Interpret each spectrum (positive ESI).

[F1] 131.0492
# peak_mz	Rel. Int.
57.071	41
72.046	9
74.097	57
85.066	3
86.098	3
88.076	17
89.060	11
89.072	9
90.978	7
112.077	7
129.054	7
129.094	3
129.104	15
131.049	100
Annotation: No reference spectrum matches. Formula: undetermined. Fragments with one fitting formula: 57.071 C4H9+. Eluted at 2.5 min.

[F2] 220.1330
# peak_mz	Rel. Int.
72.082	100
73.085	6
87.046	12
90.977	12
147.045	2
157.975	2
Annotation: Ion C13H18NO2+, likely [M+H]+ of C13H17NO2; structure open. Eluted at 2.8 min.
Peak formulas, by exact mass: 72.082 C4H10N+; 87.046 C4H7O2+
Structure candidates for C13H17NO2 [M+H]+, most likely first: 1-(dimethylamino)ethyl 3-phenylprop-2-enoate, CC(OC(=O)C=Cc1ccccc1)N(C)C (0.07); CC(C)(N)COC(=O)C=Cc1ccccc1 (in silico) (0.07); something else (0.86)

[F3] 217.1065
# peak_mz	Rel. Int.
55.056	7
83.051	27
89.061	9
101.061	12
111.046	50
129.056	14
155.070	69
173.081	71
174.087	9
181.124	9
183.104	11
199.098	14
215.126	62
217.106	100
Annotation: Tentatively Lactone G (AA-DEG), O=C1CCCCC(=O)OCCOCCO1 or a related isomer (C10H16O5, [M+H]+). Eluted at 3.2 min.
Peak formulas, by exact mass: 55.056 C4H7+; 83.051 C5H7O+; 89.061 C4H9O2+; 101.061 C5H9O2+; 111.046 C6H7O2+; 129.056 C6H9O3+ (C4H8O2 lost); 155.070 C8H11O3+ (C2H6O2 lost); 173.081 C8H13O4+ (C2H4O lost); 199.098 C10H15O4+ (H2O lost); 217.106 C10H17O5+ (precursor)
Structure candidates, most likely first: Lactone G (AA-DEG), O=C1CCCCC(=O)OCCOCCO1 as [M+H]+ (0.42); bis(2-hydroxyethyl) hexanedioate, O=C(CCCCC(=O)OCCO)OCCO as [M+H-H2O]+ (0.12); 6-[2-(2-hydroxyethoxy)ethoxy]-6-oxohexanoic acid, O=C(O)CCCCC(=O)OCCOCCO as [M+H-H2O]+ (0.04); something else (0.42)

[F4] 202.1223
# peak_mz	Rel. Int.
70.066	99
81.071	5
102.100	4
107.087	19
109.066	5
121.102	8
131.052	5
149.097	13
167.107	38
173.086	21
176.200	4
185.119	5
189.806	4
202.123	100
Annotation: Ion formula probably C13H16NO+. Eluted at 3.9 min.
Peak formulas, by exact mass: 70.066 C4H8N+; 81.071 C6H9+; 107.087 C8H11+ (C5H5NO lost); 109.066 C7H9O+ (C6H7N lost); 121.102 C9H13+ (C4H3NO lost); 149.097 C10H13O+ (C3H3N lost); 202.123 C13H16NO+ (precursor)
Structure candidates for C13H17NO2 [M+H-H2O]+, most likely first: Pethidinic acid, CN1CCC(C(=O)O)(c2ccccc2)CC1 (0.27); something else (0.73)

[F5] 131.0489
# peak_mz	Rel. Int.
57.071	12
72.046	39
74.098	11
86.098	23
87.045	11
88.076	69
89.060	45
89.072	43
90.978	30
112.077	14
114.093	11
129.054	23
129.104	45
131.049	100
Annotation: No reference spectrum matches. Formula: undetermined. Fragments with one fitting formula: 57.071 C4H9+. Eluted at 4.2 min.

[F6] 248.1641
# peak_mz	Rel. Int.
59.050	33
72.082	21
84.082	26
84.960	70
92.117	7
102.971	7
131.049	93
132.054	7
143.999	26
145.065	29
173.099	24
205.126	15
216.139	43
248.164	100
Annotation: Ion C15H22NO2+, likely [M+H]+ of C15H21NO2; structure open. Eluted at 4.4 min.
Peak formulas, by exact mass: 59.050 C3H7O+; 72.082 C4H10N+; 84.082 C5H10N+; 131.049 C9H7O+; 145.065 C10H9O+; 216.139 C14H18NO+ (CH4O lost); 248.164 C15H22NO2+ (precursor)

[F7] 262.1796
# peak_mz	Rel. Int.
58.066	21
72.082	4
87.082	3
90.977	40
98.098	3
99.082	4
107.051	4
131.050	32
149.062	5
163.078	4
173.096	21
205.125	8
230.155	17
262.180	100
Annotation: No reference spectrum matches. Formula: undetermined. Precursor loses CH4O to 230.155. Fragments with one fitting formula: 107.051 C7H7O+, 98.098 C6H12N+, 72.082 C4H10N+, 58.066 C3H8N+. Eluted at 4.6 min.

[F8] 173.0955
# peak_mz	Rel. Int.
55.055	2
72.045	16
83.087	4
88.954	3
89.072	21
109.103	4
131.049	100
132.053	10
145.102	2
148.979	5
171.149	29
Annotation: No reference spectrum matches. Formula: undetermined. Precursor loses C3H6 to 131.049. Fragments with one fitting formula: 89.072 C3H9N2O+. Eluted at 5.0 min.

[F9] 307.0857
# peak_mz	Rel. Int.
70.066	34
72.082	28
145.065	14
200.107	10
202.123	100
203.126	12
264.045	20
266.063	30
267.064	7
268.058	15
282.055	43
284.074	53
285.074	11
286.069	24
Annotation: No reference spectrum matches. Formula: undetermined. Fragments with one fitting formula: 72.082 C4H10N+, 70.066 C4H8N+. Commonly read as 70.066 (proline immonium), though other structures fit. Eluted at 5.0 min.

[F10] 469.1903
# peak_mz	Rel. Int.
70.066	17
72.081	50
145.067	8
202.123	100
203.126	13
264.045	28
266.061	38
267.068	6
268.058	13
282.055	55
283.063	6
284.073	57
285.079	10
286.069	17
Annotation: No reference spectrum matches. Formula: undetermined. Fragments with one fitting formula: 72.081 C4H10N+, 70.066 C4H8N+. Commonly read as 70.066 (proline immonium), though other structures fit. Eluted at 5.0 min.

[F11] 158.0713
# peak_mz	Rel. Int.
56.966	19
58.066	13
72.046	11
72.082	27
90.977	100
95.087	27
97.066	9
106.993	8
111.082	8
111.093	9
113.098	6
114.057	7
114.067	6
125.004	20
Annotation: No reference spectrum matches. Formula: undetermined. Fragments with one fitting formula: 114.057 C5H8NO2+, 97.066 C6H9O+, 95.087 C7H11+. Eluted at 5.0 min.

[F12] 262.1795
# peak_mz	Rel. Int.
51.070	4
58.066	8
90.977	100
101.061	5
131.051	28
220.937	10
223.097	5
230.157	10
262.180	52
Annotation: Likely inorganic or metal-containing ion. Eluted at 5.1 min.

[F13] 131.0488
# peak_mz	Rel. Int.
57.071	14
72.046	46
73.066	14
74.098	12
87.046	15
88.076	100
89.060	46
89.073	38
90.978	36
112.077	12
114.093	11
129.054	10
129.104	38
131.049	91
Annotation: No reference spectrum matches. Formula: undetermined. Fragments with one fitting formula: 57.071 C4H9+. Eluted at 5.1 min.

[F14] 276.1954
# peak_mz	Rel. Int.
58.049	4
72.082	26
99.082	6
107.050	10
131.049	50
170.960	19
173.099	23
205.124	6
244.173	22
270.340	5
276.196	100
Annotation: Ion formula probably C17H26NO2+. Eluted at 5.4 min.
Peak formulas, by exact mass: 72.082 C4H10N+; 99.082 C6H11O+; 107.050 C7H7O+; 131.049 C9H7O+; 205.124 C13H17O2+ (C4H9N lost); 276.196 C17H26NO2+ (precursor)
Structure candidates for C17H25NO2 [M+H]+, most likely first: N-(5-hydroxypentyl)-3-(4-propan-2-ylphenyl)prop-2-enamide, CC(C)c1ccc(C=CC(=O)NCCCCCO)cc1 (0.15); something else (0.85)

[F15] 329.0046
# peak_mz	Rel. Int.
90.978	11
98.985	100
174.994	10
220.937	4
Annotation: Likely inorganic or metal-containing ion. Eluted at 6.3 min.

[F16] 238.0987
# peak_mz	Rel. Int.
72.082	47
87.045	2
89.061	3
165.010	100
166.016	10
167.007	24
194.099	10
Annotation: Ion C13H17ClNO+, likely [M+H]+ of C13H16ClNO; structure open. A better scan would help confirm this. Eluted at 6.4 min.
Peak formulas, by exact mass: 72.082 C4H10N+; 165.010 C9H6ClO+ (C4H11N lost)
Structure candidates for C13H16ClNO [M+H]+, most likely first: 1-(4-chlorophenyl)-2-pyrrolidin-1-ylpropan-1-one, CC(C(=O)c1ccc(Cl)cc1)N1CCCC1 (0.45); 1-(3-chlorophenyl)-2-pyrrolidin-1-ylpropan-1-one, CC(C(=O)c1cccc(Cl)c1)N1CCCC1 (0.06); something else (0.49)

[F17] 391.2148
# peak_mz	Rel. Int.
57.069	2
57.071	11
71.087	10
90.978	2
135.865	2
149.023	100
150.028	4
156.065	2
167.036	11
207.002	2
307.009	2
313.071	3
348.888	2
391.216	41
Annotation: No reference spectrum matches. Formula: undetermined. Fragments with one fitting formula: 71.087 C5H11+, 57.071 C4H9+. Eluted at 7.8 min.

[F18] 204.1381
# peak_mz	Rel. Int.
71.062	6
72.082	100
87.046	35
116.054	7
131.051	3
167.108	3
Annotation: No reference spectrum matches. Formula: undetermined. Fragments with one fitting formula: 72.082 C4H10N+. Eluted at 9.2 min.

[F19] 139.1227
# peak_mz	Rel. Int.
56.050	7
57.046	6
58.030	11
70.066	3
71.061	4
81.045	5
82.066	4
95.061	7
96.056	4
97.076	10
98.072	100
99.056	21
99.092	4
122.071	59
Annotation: Ion formula probably C8H15N2+. This ion alone may not settle the call. Much of the strong signal is not assigned to this ion. Eluted at 12.0 min.

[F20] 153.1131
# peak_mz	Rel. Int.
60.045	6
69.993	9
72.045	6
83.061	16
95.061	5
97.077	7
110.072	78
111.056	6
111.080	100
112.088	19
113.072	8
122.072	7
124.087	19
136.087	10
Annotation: Ion formula probably C7H13N4+. Eluted at 12.0 min.
Peak formulas, by exact mass: 83.061 C4H7N2+ (C3H6N2 lost); 95.061 C5H7N2+ (C2H6N2 lost); 97.077 C5H9N2+ (C2H4N2 lost); 110.072 C5H8N3+ (C2H5N lost); 112.088 C5H10N3+ (C2H3N lost); 122.072 C6H8N3+ (CH5N lost); 124.087 C6H10N3+ (CH3N lost); 136.087 C7H10N3+ (NH3 lost)

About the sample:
Study organism: Law enforcement seizures, Powder
Extract: methanol
Material: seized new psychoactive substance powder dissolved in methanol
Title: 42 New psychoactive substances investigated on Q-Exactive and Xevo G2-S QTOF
